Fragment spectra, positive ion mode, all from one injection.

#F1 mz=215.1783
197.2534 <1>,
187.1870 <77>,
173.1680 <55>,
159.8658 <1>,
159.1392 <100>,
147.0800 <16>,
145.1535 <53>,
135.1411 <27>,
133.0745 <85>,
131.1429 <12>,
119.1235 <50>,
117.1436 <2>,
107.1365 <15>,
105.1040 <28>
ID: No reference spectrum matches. No formula scored well. Precursor loses C2H2O to 173.1680. Retention time: 1720 s.

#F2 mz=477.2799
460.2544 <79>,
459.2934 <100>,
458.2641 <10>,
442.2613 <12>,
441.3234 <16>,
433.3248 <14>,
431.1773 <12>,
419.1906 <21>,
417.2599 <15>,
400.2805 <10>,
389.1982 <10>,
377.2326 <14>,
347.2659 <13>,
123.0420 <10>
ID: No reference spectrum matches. No formula scored well. Precursor loses NH3 to 460.2544, C2H4O2 to 417.2599. Retention time: 49 s.

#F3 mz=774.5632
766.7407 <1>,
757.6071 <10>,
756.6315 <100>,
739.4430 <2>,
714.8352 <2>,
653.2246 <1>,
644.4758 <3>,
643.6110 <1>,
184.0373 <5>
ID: Ion formula probably C42H81NO9P+. Some main peaks are unassigned, so the spectrum may be mixed. Retention time: 756 s.

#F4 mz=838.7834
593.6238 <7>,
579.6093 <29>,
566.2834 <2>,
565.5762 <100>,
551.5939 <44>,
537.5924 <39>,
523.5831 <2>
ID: The ion is C52H104NO6+. This scan alone may not settle the call. Retention time: 1710 s.

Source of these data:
Source: Homo sapiens
MS platform: LTQ Velos ETD
Study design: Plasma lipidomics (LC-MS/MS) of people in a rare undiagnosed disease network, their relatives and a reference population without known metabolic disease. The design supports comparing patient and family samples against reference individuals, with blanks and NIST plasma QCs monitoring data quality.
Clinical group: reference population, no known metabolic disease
Method: LC-MS/MS lipidomics positive mode
Material: blood plasma
Study: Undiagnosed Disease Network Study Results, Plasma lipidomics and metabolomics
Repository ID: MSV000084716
